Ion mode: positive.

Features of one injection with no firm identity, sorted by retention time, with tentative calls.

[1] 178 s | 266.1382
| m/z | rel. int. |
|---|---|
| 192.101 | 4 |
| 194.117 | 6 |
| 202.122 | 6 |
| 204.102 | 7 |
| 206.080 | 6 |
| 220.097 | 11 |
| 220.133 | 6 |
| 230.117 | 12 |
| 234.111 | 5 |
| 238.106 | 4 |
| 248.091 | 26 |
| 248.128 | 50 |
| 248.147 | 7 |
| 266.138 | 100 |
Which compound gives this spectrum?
No confident match or formula.

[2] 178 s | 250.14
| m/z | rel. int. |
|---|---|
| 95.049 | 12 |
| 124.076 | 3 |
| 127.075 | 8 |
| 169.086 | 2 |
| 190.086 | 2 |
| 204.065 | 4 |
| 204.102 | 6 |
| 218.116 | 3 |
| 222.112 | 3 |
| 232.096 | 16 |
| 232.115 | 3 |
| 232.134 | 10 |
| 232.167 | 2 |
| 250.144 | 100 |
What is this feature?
Low-mass fragments fit 127.075 C7H11O2+, 124.076 C7H10NO+, 95.049 C6H7O+.

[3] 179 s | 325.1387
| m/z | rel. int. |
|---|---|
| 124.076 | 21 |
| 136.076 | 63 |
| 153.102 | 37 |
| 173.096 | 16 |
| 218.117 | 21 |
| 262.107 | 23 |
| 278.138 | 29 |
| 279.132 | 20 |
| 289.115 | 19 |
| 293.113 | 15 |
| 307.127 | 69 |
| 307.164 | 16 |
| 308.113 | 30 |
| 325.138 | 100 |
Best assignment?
Low-mass fragments fit 153.102 C8H13N2O+, 136.076 C8H10NO+, 124.076 C7H10NO+.

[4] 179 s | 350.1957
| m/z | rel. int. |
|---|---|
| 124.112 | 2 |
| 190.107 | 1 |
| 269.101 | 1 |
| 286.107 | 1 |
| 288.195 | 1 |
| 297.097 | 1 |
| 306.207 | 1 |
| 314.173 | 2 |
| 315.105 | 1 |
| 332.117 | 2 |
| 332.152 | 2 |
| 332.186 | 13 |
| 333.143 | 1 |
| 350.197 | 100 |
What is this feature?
Low-mass fragments fit 124.112 C8H14N+.

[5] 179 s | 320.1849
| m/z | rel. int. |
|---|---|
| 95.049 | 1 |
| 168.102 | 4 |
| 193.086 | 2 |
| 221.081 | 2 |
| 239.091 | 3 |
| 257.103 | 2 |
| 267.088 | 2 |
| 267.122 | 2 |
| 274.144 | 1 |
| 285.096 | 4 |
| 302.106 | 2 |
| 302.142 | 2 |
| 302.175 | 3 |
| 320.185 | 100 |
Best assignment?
Low-mass fragments fit 95.049 C6H7O+.

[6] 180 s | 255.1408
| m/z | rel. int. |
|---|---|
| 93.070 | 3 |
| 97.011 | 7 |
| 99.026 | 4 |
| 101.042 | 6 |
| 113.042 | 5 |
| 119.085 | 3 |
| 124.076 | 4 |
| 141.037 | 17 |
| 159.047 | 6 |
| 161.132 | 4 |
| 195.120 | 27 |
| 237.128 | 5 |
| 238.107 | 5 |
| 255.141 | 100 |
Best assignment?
Low-mass fragments fit 161.132 C12H17+, 119.085 C9H11+, 93.070 C7H9+.

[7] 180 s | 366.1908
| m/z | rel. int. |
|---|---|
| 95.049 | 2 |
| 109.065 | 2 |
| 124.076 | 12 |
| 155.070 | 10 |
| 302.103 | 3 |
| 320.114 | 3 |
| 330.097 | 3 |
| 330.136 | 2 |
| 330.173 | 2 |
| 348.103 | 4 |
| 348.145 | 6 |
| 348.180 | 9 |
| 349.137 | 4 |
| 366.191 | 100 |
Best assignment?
Low-mass fragments fit 155.070 C8H11O3+, 124.076 C7H10NO+, 109.065 C7H9O+, 95.049 C6H7O+.

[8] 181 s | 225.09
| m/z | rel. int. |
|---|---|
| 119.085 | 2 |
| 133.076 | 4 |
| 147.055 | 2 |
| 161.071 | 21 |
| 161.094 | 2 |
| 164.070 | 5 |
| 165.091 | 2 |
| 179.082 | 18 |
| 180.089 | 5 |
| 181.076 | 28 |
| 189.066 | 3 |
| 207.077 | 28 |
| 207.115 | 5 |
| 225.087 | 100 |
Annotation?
Low-mass fragments fit 133.076 C8H9N2+, 119.085 C9H11+.

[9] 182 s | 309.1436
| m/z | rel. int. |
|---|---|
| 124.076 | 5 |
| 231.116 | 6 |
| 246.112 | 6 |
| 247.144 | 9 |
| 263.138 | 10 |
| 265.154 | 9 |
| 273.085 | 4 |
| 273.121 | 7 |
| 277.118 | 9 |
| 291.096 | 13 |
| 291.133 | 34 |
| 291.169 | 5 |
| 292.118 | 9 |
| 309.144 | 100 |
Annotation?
Low-mass fragments fit 124.076 C7H10NO+.

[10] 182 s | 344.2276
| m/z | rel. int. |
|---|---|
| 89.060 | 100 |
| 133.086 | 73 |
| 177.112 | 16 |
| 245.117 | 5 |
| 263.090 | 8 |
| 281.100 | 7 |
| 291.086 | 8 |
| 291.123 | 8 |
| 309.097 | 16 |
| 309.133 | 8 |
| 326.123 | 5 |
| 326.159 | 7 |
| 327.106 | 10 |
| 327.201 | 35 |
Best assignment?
Low-mass fragments fit 89.060 C4H9O2+.

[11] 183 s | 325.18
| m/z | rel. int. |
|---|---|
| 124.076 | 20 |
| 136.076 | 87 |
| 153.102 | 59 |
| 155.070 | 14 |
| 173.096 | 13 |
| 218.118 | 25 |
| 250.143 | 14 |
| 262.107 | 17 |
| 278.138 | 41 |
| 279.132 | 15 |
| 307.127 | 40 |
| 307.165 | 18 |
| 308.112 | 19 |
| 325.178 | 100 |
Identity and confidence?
Low-mass fragments fit 155.070 C8H11O3+, 153.102 C8H13N2O+, 136.076 C8H10NO+, 124.076 C7H10NO+.

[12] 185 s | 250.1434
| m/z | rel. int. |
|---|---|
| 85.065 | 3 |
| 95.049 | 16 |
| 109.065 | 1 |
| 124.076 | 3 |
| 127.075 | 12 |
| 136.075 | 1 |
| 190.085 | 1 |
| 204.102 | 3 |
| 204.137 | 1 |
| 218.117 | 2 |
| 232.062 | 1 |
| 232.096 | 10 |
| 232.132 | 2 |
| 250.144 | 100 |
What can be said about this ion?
Low-mass fragments fit 136.075 C8H10NO+, 127.075 C7H11O2+, 124.076 C7H10NO+, 109.065 C7H9O+, 95.049 C6H7O+, 85.065 C5H9O+.

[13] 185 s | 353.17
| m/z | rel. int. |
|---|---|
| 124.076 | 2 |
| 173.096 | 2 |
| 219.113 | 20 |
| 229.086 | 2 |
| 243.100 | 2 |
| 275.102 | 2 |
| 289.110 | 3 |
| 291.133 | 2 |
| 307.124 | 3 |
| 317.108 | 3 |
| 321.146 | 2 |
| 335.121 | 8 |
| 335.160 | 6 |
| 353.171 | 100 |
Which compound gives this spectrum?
Low-mass fragments fit 124.076 C7H10NO+.

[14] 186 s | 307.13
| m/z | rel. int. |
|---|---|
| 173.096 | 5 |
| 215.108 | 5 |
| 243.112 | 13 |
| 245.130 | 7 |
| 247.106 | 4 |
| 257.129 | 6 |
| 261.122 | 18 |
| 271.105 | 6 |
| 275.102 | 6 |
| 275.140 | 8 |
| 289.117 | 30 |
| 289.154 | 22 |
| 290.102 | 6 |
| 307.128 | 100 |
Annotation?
Not annotated.

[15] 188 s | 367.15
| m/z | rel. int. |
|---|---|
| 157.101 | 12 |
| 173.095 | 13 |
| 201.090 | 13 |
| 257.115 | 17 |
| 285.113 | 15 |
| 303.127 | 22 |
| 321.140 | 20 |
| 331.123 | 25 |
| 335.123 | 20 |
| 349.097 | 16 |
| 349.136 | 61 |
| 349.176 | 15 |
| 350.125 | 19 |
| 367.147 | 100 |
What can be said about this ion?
Low-mass fragments fit 157.101 C12H13+.

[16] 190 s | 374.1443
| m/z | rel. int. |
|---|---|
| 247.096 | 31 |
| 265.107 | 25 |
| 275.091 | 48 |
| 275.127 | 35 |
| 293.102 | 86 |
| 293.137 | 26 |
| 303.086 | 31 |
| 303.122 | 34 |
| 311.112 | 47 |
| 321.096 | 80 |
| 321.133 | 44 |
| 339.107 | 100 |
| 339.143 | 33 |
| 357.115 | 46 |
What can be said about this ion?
Unassigned.

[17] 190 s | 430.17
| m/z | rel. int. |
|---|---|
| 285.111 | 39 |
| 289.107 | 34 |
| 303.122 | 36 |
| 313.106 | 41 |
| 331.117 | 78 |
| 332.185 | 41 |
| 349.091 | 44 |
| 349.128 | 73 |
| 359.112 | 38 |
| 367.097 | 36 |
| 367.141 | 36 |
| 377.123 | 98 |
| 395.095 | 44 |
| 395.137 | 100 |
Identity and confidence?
No confident match or formula.

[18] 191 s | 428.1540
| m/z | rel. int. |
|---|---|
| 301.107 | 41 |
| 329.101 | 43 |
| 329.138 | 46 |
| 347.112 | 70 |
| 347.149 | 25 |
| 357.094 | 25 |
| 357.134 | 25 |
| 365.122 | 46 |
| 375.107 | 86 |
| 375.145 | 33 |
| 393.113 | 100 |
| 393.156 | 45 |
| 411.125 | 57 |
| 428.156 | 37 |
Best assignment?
No confident match or formula.

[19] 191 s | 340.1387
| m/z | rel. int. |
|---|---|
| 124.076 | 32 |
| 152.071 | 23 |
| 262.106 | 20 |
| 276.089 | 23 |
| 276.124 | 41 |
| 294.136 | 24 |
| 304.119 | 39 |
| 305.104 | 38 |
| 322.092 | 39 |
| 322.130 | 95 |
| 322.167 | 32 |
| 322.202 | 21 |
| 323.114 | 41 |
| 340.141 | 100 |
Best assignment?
Low-mass fragments fit 152.071 C8H10NO2+, 124.076 C7H10NO+.

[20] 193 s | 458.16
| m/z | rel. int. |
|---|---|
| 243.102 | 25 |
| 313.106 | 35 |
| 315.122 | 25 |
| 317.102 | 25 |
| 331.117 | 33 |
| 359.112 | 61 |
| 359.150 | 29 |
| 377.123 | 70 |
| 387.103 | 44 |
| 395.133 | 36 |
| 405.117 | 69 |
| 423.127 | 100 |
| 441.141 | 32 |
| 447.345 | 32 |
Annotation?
Likely metal adduct ion.

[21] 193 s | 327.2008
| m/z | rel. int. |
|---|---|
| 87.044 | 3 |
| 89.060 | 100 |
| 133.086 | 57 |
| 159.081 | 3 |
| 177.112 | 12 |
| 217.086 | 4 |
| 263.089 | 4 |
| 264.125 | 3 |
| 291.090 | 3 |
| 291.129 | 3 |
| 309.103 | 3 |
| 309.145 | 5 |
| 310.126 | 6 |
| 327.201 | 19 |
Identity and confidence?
Low-mass fragments fit 89.060 C4H9O2+.

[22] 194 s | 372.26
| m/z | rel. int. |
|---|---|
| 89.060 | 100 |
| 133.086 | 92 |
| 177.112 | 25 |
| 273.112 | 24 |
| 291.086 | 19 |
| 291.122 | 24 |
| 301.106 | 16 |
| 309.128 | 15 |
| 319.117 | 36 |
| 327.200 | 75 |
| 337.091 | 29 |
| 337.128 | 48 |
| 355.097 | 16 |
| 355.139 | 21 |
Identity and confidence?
Low-mass fragments fit 89.060 C4H9O2+.

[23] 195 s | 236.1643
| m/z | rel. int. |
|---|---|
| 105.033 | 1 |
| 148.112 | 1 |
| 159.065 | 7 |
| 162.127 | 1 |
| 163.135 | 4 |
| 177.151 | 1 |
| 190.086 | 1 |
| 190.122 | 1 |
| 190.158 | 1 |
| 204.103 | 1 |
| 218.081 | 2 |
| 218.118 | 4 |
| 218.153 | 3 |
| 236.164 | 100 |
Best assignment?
Low-mass fragments fit 162.127 C11H16N+, 148.112 C10H14N+.

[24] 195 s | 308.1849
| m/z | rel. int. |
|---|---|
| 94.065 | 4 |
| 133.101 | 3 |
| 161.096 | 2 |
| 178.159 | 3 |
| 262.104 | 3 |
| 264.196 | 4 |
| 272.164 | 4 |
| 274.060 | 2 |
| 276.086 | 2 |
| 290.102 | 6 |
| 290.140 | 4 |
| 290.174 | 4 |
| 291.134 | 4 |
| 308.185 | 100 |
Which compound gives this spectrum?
Low-mass fragments fit 94.065 C6H8N+.

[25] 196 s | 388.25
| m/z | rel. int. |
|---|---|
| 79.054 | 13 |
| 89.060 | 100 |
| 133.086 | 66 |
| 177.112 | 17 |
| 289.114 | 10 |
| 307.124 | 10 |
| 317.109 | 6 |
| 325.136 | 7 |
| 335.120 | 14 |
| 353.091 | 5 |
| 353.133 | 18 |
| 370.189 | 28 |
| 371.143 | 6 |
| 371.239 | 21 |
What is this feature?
Low-mass fragments fit 89.060 C4H9O2+, 79.054 C6H7+.

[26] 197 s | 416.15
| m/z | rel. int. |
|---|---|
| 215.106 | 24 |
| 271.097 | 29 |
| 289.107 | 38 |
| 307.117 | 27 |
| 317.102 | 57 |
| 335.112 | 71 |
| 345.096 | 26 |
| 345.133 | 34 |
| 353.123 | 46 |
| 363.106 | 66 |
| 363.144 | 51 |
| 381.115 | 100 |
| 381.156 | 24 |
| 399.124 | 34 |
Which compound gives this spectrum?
No annotation.

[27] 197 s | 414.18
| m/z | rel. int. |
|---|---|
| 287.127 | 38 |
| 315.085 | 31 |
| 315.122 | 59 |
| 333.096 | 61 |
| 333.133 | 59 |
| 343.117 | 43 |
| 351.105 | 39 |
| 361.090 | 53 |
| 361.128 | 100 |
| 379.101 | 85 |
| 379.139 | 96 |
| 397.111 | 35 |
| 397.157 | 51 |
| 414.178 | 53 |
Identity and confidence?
Likely metal adduct ion.

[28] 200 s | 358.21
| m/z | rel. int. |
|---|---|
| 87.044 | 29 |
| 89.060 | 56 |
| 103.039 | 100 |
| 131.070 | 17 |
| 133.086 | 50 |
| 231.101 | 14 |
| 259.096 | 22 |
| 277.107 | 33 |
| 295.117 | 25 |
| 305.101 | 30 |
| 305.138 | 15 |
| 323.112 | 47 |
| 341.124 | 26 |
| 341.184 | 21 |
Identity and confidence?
Low-mass fragments fit 131.070 C6H11O3+, 103.039 C4H7O3+, 89.060 C4H9O2+, 87.044 C4H7O2+.

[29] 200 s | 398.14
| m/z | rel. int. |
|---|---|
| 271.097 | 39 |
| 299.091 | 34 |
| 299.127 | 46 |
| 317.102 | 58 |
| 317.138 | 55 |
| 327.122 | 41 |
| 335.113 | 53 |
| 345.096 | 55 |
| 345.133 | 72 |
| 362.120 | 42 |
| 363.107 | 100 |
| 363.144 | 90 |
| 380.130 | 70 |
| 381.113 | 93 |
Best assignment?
Unassigned.
